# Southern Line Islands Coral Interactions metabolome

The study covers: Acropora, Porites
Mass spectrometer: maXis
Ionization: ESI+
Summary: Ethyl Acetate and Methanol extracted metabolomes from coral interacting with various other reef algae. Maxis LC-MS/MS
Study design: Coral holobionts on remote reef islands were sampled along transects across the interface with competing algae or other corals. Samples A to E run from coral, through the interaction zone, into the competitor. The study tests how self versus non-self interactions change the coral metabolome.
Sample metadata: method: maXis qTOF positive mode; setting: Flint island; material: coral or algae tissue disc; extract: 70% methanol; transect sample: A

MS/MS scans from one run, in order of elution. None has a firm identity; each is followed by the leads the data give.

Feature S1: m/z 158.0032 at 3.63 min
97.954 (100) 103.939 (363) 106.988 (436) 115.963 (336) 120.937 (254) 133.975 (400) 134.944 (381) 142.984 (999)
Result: Best ion formula, uncertain: C2H9NO3PS+. Some main peaks are unassigned, so the spectrum may be mixed.

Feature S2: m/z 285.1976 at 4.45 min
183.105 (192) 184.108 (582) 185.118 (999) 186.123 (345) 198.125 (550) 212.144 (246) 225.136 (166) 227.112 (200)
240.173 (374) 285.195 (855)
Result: Best ion formula, uncertain: C18H25N2O+. Some main peaks are unassigned, so the spectrum may be mixed.

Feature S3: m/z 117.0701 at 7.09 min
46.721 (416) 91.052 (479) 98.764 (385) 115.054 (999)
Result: The ion is C9H9+. Some main peaks are unassigned, so the spectrum may be mixed.

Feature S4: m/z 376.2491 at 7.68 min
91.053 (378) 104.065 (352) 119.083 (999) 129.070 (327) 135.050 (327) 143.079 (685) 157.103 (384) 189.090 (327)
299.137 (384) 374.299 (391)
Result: Best ion formula, uncertain: C22H34NO4+. Some main peaks are unassigned, so the spectrum may be mixed.

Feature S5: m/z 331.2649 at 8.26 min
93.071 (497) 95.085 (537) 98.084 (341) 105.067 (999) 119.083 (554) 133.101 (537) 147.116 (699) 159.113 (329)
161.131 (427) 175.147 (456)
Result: Best ion formula, uncertain: C22H35O2+. Some main peaks are unassigned, so the spectrum may be mixed.

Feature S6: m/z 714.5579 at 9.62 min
245.228 (161)[C18H29+] 250.248 (222) 262.251 (999)[C18H32N+] 263.254 (300) 280.264 (163)[C18H34NO+] 375.323 (192)[C25H43O2+] 504.481 (181)[C33H62NO2+] 516.479 (639)[C34H62NO2+]
534.487 (547)[C34H64NO3+] 535.495 (238)
Result: Tentatively the lipid HexCer 34:2;O3 (C40H75NO9, [M+H]+). (p = 0.90)

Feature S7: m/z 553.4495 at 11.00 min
109.063 (261)[C7H9O+] 137.062 (140) 181.048 (999)[C9H9O4+] 182.050 (137) 199.059 (145)[C9H11O5+] 200.060 (103) 519.495 (79) 536.493 (130)
537.507 (94) 551.353 (140)
Result: Best ion formula, uncertain: C33H61O6+. (p = 0.55).
Chance of each structure for C33H60O6 [M+H]+: CC(C)CCCCCCCCCOC(=O)C1CCC(C(=O)O)CC1C(=O)OCCCCCCCCCC(C)C 0.05; CC(C)CCCCCCCCCOC(=O)C1CCCC(C(=O)O)C1C(=O)OCCCCCCCCCC(C)C 0.04; 2,6-bis(dodecoxycarbonyl)cyclohexane-1-carboxylic acid, CCCCCCCCCCCCOC(=O)C1CCCC(C(=O)OCCCCCCCCCCCC)C1C(=O)O 0.04; 2,5-bis(dodecoxycarbonyl)cyclohexane-1-carboxylic acid, CCCCCCCCCCCCOC(=O)C1CCC(C(=O)OCCCCCCCCCCCC)C(C(=O)O)C1 0.03; 3,4-bis(dodecoxycarbonyl)cyclohexane-1-carboxylic acid, CCCCCCCCCCCCOC(=O)C1CCC(C(=O)O)CC1C(=O)OCCCCCCCCCCCC 0.03; something else 0.81
